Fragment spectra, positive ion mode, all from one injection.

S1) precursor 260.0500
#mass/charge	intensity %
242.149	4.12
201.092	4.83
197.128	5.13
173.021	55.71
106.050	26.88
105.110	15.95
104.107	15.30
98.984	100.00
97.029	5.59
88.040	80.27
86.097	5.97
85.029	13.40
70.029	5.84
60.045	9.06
Low-mass fragments fit 106.050 C3H8NO3+, 88.040 C3H6NO2+, 70.029 C3H4NO+, 60.045 C2H6NO+. Formula: undetermined. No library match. tR 2.0 min.

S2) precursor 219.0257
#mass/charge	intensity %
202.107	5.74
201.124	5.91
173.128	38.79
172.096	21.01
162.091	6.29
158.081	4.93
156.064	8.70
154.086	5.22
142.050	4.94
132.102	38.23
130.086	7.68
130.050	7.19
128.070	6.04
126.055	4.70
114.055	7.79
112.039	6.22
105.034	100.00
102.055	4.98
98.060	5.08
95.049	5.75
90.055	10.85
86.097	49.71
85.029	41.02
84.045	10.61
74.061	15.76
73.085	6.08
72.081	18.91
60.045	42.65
Low-mass fragments fit 95.049 C6H7O+, 85.029 C4H5O2+, 60.045 C2H6NO+. Formula: undetermined. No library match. tR 2.0 min.

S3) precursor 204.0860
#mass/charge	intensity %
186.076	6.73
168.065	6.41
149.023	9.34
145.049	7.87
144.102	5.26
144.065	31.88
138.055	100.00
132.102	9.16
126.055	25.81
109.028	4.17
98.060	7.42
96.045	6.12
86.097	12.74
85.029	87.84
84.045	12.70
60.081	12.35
[M+H-H2O]+ of C8H15NO6; best candidate, uncertain: N-acetylglucosamine, CC(=O)NC1C(O)OC(CO)C(O)C1O. Class: Organooxygen compounds. tR 2.0 min.
Peaks:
  60.081 = C3H10N+
  84.045 = C4H6NO+
  85.029 = C4H5O2+
  86.097 = C5H12N+
  96.045 = C5H6NO+
  98.060 = C5H8NO+
  109.028 = C6H5O2+ loss of C2H9NO3
  126.055 = C6H8NO2+ loss of C2H6O3
  132.102 = C6H14NO2+ loss of C2O3
  138.055 = C7H8NO2+ loss of CH6O3
  144.065 = C6H10NO3+ loss of C2H4O2
  145.049 = C6H9O4+ loss of C2H5NO
  168.065 = C8H10NO3+ loss of 2 H2O
  186.076 = C8H12NO4+ loss of H2O
Chance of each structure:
  N-acetylglucosamine, CC(=O)NC1C(O)OC(CO)C(O)C1O as [M+H-H2O]+, p=0.56
  N-Acetyl-glucopyranosylamine, CC(=O)NC1OC(CO)C(O)C(O)C1O as [M+H-H2O]+, p=0.09
  CC1=NC2C(O1)OC(CO)C(O)C2O as [M+H]+, p=0.03
  other, p=0.32

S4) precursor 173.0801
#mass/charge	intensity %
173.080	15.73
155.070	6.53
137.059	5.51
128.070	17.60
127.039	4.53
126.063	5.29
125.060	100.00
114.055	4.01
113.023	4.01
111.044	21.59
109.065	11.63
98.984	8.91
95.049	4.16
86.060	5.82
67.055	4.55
Ion C8H13O4+, likely [M+H]+ of C8H12O4; structure open. tR 2.0 min.
Peaks:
  67.055 = C5H7+
  95.049 = C6H7O+ loss of C2H6O3
  109.065 = C7H9O+ loss of CH2O2 + H2O
  111.044 = C6H7O2+ loss of C2H6O2
  113.023 = C5H5O3+ loss of C3H8O
  125.060 = C7H9O2+ loss of CH4O2
  127.039 = C6H7O3+ loss of C2H6O
  137.059 = C8H9O2+ loss of 2 H2O
  155.070 = C8H11O3+ loss of H2O
  173.080 = precursor

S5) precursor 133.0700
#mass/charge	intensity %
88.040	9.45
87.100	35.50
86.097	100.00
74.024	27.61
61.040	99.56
Formula: undetermined. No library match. tR 1.9 min.

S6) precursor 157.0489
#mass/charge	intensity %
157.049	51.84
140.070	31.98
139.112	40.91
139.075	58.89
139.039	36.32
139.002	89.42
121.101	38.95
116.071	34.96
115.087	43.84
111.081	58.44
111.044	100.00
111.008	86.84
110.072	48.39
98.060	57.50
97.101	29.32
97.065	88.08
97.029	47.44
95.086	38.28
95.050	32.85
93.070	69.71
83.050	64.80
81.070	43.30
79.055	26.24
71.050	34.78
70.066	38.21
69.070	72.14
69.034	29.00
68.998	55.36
Losses from the precursor: CH2O2 to 111.044, C2H6O to 111.008, C2H4O2 to 97.029, C2H2O3 to 83.050. Low-mass fragments fit 111.008 C5H3O3+, 97.065 C6H9O+, 97.029 C5H5O2+, 95.050 C6H7O+, 83.050 C5H7O+, 81.070 C6H9+, 79.055 C6H7+, 71.050 C4H7O+, 69.070 C5H9+, 69.034 C4H5O+. Formula: undetermined. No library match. tR 2.0 min.

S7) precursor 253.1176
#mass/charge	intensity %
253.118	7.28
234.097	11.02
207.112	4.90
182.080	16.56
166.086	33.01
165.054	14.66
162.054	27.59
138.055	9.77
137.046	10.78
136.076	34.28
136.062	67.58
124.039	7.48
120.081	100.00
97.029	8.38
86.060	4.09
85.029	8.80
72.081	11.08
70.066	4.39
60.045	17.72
Likely Ser-phe, NC(CO)C(=O)NC(Cc1ccccc1)C(=O)O or a close isomer (C12H16N2O4, [M+H]+). Class: Carboxylic acids and derivatives. tR 1.9 min.
Peaks:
  60.045 = C2H6NO+
  70.066 = C4H8N+
  72.081 = C4H10N+
  85.029 = C4H5O2+
  86.060 = C4H8NO+
  97.029 = C5H5O2+
  120.081 = C8H10N+
  124.039 = C6H6NO2+
  136.076 = C8H10NO+
  138.055 = C7H8NO2+
  162.054 = C9H8NO2+ loss of C3H9NO2
  166.086 = C9H12NO2+ loss of C3H5NO2
  207.112 = C11H15N2O2+ loss of CH2O2
  253.118 = precursor
Chance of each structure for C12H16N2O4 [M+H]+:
  Ser-phe, NC(CO)C(=O)NC(Cc1ccccc1)C(=O)O, p=0.35
  other, p=0.65

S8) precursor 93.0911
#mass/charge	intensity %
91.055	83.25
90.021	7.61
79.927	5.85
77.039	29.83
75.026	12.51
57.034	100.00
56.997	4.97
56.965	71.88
Formula: undetermined. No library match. tR 1.9 min.

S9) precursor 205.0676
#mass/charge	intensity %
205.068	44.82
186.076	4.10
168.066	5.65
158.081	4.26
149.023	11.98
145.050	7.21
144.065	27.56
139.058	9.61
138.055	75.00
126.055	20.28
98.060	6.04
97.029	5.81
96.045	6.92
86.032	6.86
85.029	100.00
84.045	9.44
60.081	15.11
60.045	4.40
Likely Mannitol, OCC(O)C(O)C(O)C(O)CO or a close isomer (C6H14O6, [M+Na]+). tR 1.9 min.

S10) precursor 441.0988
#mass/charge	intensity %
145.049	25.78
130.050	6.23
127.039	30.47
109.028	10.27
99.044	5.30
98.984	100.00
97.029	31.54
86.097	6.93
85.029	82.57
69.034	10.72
Ion C12H26O15P+, likely [M+H]+ of C12H25O15P; structure open. tR 2.0 min.
Peaks:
  69.034 = C4H5O+
  85.029 = C4H5O2+
  97.029 = C5H5O2+
  98.984 = H4O4P+
  99.044 = C5H7O2+
  109.028 = C6H5O2+
  127.039 = C6H7O3+
  145.049 = C6H9O4+

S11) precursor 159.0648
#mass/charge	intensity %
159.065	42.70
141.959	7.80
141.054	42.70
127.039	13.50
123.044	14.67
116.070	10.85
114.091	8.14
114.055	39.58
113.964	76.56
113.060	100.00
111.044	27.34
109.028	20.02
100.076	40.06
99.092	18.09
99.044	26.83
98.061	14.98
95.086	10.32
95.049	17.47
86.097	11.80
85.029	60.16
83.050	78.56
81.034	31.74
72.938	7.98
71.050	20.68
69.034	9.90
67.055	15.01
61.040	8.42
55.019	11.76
Losses from the precursor: H2O to 141.054, CH2O2 to 113.060, C2H4O2 to 99.044, CH2O2 + H2O to 95.049. Low-mass fragments fit 114.055 C5H8NO2+, 113.060 C6H9O2+, 111.044 C6H7O2+, 99.044 C5H7O2+, 98.061 C5H8NO+, 95.049 C6H7O+, 85.029 C4H5O2+, 83.050 C5H7O+, 81.034 C5H5O+, 71.050 C4H7O+, 69.034 C4H5O+, 67.055 C5H7+, 55.019 C3H3O+. Formula: undetermined. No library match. tR 1.9 min.

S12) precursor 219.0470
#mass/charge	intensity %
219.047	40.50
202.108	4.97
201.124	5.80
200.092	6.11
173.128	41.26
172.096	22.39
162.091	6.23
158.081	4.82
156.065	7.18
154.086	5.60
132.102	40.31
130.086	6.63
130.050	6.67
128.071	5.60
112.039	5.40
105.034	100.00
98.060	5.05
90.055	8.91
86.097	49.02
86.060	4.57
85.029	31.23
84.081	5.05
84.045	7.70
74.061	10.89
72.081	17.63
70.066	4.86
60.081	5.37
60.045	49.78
Formula: undetermined. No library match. tR 1.9 min.

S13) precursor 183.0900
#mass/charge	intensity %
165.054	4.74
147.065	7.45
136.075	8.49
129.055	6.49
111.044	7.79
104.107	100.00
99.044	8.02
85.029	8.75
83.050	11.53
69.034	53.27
Low-mass fragments fit 111.044 C6H7O2+, 104.107 C5H14NO+. Possible markers: 104.107 (choline). Formula: undetermined. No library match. tR 2.0 min.

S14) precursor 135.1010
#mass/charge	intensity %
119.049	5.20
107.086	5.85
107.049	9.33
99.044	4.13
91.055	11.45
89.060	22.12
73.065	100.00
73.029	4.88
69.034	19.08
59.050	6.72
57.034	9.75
Likely 2-(2-Ethoxyethoxy)ethanol, CCOCCOCCO (C6H14O3, [M+H]+). Class: Organooxygen compounds. tR 2.0 min.
Peaks:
  57.034 = C3H5O+ loss of C3H10O2
  59.050 = C3H7O+ loss of C3H8O2
  69.034 = C4H5O+ loss of C2H10O2
  73.029 = C3H5O2+ loss of C3H10O
  73.065 = C4H9O+ loss of C2H6O2
  89.060 = C4H9O2+ loss of C2H6O
Chance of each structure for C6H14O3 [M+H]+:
  2-(2-Ethoxyethoxy)ethanol, CCOCCOCCO, p=0.77
  other, p=0.23

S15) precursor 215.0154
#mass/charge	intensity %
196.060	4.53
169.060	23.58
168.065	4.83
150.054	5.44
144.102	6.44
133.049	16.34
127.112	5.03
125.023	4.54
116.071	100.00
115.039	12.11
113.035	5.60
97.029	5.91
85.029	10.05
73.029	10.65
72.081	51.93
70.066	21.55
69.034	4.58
Low-mass fragments fit 115.039 C5H7O3+, 85.029 C4H5O2+, 73.029 C3H5O2+. Formula: undetermined. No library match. tR 2.0 min.

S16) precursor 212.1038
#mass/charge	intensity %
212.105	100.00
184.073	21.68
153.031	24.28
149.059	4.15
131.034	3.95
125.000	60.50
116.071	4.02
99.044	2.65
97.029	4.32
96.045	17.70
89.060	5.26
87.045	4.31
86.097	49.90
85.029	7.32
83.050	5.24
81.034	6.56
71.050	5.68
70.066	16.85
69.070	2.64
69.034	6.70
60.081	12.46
Likely 2-[ethoxy(hydroxy)phosphoryl]oxyethyl-trimethylazanium, CCOP(=O)(O)OCC[N+](C)(C)C (C7H19NO4P, [M]+). tR 1.9 min.
Peaks:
  60.081 = C3H10N+ protonated trimethylamine
  69.034 = C4H5O+
  69.070 = C5H9+
  70.066 = C4H8N+
  71.050 = C4H7O+
  81.034 = C5H5O+
  83.050 = C5H7O+
  86.097 = C5H12N+
  96.045 = C5H6NO+
  125.000 = C2H6O4P+ loss of C5H13N
  153.031 = C4H10O4P+ loss of C3H9N
  184.073 = C5H15NO4P+ phosphocholine head group
  212.105 = precursor
Chance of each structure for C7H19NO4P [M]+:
  2-[ethoxy(hydroxy)phosphoryl]oxyethyl-trimethylazanium, CCOP(=O)(O)OCC[N+](C)(C)C, p=0.73
  other, p=0.27

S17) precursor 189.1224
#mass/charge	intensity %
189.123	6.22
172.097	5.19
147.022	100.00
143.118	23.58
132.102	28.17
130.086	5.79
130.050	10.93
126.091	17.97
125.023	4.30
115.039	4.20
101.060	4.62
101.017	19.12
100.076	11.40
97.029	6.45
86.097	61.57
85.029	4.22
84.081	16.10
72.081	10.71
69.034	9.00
Ion C8H17N2O3+, likely [M+H]+ of C8H16N2O3; structure open. Class: Carboxylic acids and derivatives. tR 2.0 min.
Peaks:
  69.034 = C4H5O+
  72.081 = C4H10N+
  84.081 = C5H10N+
  85.029 = C4H5O2+
  86.097 = C5H12N+
  97.029 = C5H5O2+ loss of C3H12N2O
  100.076 = C5H10NO+ loss of C3H7NO2
  101.060 = C5H9O2+ loss of C3H8N2O
  115.039 = C5H7O3+ loss of C3H10N2
  126.091 = C7H12NO+ loss of CH5NO2
  130.050 = C5H8NO3+ loss of C3H9N
  130.086 = C6H12NO2+ loss of C2H5NO
  132.102 = C6H14NO2+ loss of C2H3NO
  143.118 = C7H15N2O+ loss of CH2O2
  172.097 = C8H14NO3+ loss of NH3
  189.123 = precursor
Chance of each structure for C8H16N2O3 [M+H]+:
  Gly-Ile, CCC(C)C(NC(=O)CN)C(=O)O, p=0.29
  other, p=0.71

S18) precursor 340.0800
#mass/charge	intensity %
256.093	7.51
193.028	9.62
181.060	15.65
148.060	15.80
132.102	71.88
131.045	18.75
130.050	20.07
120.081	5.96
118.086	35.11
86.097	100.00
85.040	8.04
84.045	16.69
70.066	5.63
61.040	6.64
[M+H]+ of C10H17N3O8S; a weak lead is NC(CCC(=O)NC(CS(=O)O)C(=O)NCC(=O)O)C(=O)O or something close to it. This scan alone may not settle the call. tR 2.0 min.
Peaks:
  70.066 = C4H8N+
  84.045 = C4H6NO+
  85.040 = C3H5N2O+
  86.097 = C5H12N+
  118.086 = C5H12NO2+
  120.081 = C8H10N+
  130.050 = C5H8NO3+
  131.045 = C4H7N2O3+
  132.102 = C6H14NO2+
  148.060 = C5H10NO4+
  181.060 = C8H9N2O3+
  193.028 = C5H9N2O4S+
  256.093 = C10H14N3O5+ loss of H4O3S
Chance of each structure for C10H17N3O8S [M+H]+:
  NC(CCC(=O)NC(CS(=O)O)C(=O)NCC(=O)O)C(=O)O, p=0.51
  other, p=0.49

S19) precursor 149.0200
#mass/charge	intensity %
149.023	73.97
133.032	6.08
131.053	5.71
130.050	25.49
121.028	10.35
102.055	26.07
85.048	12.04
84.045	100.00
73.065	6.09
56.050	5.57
Formula: undetermined. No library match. tR 1.9 min.

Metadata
Organisms in the study include: Bacteria, Fungi
MS platform: Q Exactive Plus
Run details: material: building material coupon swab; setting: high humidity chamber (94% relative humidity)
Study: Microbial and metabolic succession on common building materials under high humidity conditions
